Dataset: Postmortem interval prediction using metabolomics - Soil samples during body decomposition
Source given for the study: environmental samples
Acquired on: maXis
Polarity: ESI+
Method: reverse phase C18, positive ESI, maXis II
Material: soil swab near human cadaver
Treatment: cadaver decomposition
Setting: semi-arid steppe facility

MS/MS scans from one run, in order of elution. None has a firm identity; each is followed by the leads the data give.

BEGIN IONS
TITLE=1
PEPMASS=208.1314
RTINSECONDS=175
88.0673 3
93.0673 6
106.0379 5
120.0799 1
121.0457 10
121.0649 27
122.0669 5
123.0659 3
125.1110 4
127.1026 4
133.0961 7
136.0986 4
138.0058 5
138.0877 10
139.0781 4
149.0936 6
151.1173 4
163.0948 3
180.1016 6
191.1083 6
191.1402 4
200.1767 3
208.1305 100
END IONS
Tentative composition C12H18NO2+.

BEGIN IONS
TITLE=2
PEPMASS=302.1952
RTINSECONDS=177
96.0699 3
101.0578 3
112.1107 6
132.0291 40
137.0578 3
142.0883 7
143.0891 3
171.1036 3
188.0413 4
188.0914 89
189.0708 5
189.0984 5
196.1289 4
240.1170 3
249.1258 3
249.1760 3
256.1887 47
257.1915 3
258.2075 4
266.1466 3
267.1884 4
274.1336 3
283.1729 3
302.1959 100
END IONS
Tentative composition C15H28NO5+.
Annotated peaks: m/z 112.1107 C7H14N+ loss of C8H14O5; m/z 132.0291 C4H6NO4+ loss of C11H22O; m/z 188.0914 C8H14NO4+ loss of C7H14O; m/z 256.1887 C14H26NO3+ loss of CH2O2; m/z 258.2075 C14H28NO3+ loss of CO2; m/z 302.1959 C15H28NO5+ precursor

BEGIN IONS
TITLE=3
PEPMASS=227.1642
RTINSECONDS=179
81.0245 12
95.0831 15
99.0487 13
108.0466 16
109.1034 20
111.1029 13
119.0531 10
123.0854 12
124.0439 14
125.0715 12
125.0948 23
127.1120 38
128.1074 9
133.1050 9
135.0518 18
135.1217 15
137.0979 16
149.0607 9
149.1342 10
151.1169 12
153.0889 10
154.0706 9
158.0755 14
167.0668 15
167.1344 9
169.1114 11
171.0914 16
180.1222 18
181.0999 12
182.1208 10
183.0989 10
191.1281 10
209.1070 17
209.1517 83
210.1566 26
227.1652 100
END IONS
Tentative composition C13H23O3+.

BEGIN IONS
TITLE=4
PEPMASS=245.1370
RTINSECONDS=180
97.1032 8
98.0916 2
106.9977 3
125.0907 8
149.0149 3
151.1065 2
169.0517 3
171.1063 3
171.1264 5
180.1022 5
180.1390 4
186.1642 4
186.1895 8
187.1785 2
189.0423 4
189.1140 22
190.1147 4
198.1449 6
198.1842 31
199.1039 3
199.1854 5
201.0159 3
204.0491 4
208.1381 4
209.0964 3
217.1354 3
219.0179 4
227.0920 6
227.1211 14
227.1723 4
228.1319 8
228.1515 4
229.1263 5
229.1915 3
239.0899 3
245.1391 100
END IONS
Tentative composition C12H21O5+. This scan alone may not settle the call.

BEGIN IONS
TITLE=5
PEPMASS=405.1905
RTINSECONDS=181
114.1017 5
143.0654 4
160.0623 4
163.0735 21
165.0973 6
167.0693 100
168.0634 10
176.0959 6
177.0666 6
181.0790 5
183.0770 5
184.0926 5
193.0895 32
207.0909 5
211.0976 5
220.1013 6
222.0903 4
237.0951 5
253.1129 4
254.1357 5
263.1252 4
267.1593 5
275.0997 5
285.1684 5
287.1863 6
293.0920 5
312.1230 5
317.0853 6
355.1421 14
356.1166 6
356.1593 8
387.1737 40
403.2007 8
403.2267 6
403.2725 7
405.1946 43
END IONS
Tentative composition C22H29O7+.
Annotated peaks: m/z 163.0735 C10H11O2+; m/z 167.0693 C9H11O3+; m/z 211.0976 C11H15O4+ loss of C11H14O3; m/z 237.0951 C9H17O7+ loss of C13H12; m/z 263.1252 C15H19O4+ loss of C7H10O3; m/z 267.1593 C15H23O4+ loss of C7H6O3; m/z 285.1684 C15H25O5+ loss of C7H4O2; m/z 405.1946 C22H29O7+ precursor

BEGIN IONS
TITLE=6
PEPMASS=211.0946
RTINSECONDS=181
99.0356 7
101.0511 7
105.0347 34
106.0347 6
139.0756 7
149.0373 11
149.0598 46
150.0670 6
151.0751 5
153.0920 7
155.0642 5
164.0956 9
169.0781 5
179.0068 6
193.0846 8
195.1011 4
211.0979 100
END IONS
Neutral losses: H2O to 193.0846, C2H4O2 to 151.0751. Formula candidates: C11H15O4+ (56% of fragment height). The first would be C11H14O4 as [M+H]+. Under C11H15O4+: fragment formulas: 193.0846 C11H13O3+, 153.0920 C9H13O2+, 151.0751 C9H11O2+, 149.0598 C9H9O2+, 139.0756 C8H11O2+, 105.0347 C7H5O+.

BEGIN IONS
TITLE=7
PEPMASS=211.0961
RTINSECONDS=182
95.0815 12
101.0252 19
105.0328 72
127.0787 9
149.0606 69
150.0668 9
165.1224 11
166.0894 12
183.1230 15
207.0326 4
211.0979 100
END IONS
Likely 2-(2-Hydroxyethoxy)ethyl benzoate, O=C(OCCOCCO)c1ccccc1 (C11H14O4, [M+H]+). This scan alone may not settle the call.
Annotated peaks: m/z 105.0328 C7H5O+ benzoyl; m/z 149.0606 C9H9O2+ loss of C2H6O2; m/z 211.0979 C11H15O4+ precursor
Structure candidates for C11H14O4 [M+H]+, most likely first: 77% 2-(2-Hydroxyethoxy)ethyl benzoate, O=C(OCCOCCO)c1ccccc1; 23% not listed

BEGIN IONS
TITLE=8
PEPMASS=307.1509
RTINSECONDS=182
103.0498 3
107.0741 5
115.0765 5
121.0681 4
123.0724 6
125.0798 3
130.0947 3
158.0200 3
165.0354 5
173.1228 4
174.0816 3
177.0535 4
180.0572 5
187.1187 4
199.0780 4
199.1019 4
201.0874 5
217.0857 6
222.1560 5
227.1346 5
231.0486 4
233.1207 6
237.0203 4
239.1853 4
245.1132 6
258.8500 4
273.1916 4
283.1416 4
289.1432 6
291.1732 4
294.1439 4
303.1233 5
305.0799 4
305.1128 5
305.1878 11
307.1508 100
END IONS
Tentative composition C17H23O5+. The call may need more than this one scan.

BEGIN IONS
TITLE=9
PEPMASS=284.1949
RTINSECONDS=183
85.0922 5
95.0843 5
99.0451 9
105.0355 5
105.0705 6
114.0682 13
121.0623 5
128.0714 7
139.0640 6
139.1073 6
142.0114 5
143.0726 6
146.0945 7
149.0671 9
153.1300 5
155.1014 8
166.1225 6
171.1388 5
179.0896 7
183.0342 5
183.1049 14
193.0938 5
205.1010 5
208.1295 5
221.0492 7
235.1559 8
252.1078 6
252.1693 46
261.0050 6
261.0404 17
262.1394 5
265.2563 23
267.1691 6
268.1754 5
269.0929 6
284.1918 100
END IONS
Neutral losses: NH3 to 267.1691, CH4O to 252.1693.

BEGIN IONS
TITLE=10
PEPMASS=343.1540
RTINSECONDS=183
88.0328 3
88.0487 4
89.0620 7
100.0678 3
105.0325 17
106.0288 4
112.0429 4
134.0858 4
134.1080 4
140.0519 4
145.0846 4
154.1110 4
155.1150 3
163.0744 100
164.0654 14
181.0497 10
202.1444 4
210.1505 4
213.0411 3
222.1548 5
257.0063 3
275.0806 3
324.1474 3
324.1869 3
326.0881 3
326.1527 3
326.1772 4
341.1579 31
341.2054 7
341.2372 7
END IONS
[M+H]+ of C20H22O5; best candidate, uncertain: Di(propylene glycol) dibenzoate, CC(COCC(C)OC(=O)c1ccccc1)OC(=O)c1ccccc1.
Annotated peaks: m/z 105.0325 C7H5O+; m/z 163.0744 C10H11O2+ loss of C10H12O3; m/z 181.0497 C9H9O4+ loss of C11H14O
Structure candidates for C20H22O5 [M+H]+, most likely first: 52% Di(propylene glycol) dibenzoate, CC(COCC(C)OC(=O)c1ccccc1)OC(=O)c1ccccc1; 6% 2-(2-benzoyloxypropoxy)propyl benzoate, CC(COC(=O)c1ccccc1)OCC(C)OC(=O)c1ccccc1; 5% 3-(3-benzoyloxypropoxy)propyl benzoate, O=C(OCCCOCCCOC(=O)c1ccccc1)c1ccccc1; 37% not listed

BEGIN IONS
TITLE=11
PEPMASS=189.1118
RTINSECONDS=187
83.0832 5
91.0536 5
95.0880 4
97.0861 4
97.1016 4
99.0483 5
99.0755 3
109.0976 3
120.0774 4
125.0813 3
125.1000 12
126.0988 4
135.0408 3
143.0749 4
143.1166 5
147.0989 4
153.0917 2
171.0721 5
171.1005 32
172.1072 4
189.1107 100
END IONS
C9H17O4+; most likely C9H16O4 as [M+H]+. No structure assigned.

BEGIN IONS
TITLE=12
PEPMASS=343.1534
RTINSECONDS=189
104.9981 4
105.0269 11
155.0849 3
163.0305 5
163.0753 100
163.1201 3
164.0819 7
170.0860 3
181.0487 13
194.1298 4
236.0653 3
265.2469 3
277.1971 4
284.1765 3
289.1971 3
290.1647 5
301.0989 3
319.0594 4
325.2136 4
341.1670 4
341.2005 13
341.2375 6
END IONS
Tentatively Di(propylene glycol) dibenzoate, CC(COCC(C)OC(=O)c1ccccc1)OC(=O)c1ccccc1 or a related isomer (C20H22O5, [M+H]+).
Annotated peaks: m/z 163.0753 C10H11O2+ loss of C10H12O3; m/z 181.0487 C9H9O4+ loss of C11H14O
Structure candidates for C20H22O5 [M+H]+, most likely first: 43% Di(propylene glycol) dibenzoate, CC(COCC(C)OC(=O)c1ccccc1)OC(=O)c1ccccc1; 57% not listed

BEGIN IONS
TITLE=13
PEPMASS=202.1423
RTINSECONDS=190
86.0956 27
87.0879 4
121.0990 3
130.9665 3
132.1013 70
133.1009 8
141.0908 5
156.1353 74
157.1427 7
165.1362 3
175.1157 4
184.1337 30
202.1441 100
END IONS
C10H20NO3+; most likely C10H19NO3 as [M+H]+. No structure assigned. Likely class: Carboxylic acids and derivatives.
Annotated peaks: m/z 86.0956 C5H12N+ loss of C5H8O3; m/z 132.1013 C6H14NO2+ loss of C4H6O; m/z 141.0908 C8H13O2+ loss of C2H7NO; m/z 184.1337 C10H18NO2+ loss of H2O; m/z 202.1441 C10H20NO3+ precursor
Structure candidates for C10H19NO3 [M+H]+, most likely first: 6% 3-methyl-2-(2-methylpropanoylamino)pentanoic acid, CCC(C)C(NC(=O)C(C)C)C(=O)O; 4% C4:0 N-Acyl Leucine, CCCC(=O)NC(CC(C)C)C(=O)O; 90% not listed

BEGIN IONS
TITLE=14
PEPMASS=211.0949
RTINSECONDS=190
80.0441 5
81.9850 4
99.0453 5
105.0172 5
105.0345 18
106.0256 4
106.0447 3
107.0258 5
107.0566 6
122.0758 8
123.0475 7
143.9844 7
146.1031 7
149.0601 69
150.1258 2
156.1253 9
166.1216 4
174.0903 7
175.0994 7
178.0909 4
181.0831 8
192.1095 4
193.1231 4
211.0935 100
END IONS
Fragments with one fitting formula: 105.0172 C3H5O4+. Formula candidates: C11H15O4+ (39% of fragment height).

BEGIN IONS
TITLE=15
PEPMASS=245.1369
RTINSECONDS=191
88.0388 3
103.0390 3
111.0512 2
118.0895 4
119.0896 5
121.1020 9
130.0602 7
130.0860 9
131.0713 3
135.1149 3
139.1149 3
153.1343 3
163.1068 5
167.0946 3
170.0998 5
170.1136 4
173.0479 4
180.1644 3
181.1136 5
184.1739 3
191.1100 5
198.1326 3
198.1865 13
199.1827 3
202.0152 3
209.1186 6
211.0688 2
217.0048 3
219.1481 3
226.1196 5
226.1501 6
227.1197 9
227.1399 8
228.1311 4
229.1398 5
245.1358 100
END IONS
Tentative composition C12H21O5+. This scan alone may not settle the call.

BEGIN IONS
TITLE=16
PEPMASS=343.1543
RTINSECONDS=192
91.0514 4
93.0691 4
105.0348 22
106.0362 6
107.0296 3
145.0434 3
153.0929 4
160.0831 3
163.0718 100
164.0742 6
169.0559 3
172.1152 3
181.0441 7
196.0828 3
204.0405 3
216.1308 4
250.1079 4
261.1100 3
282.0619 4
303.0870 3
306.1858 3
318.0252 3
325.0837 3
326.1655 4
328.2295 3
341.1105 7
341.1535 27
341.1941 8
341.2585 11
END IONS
Tentative composition C20H23O5+. Much of the strong signal is not assigned to this ion.
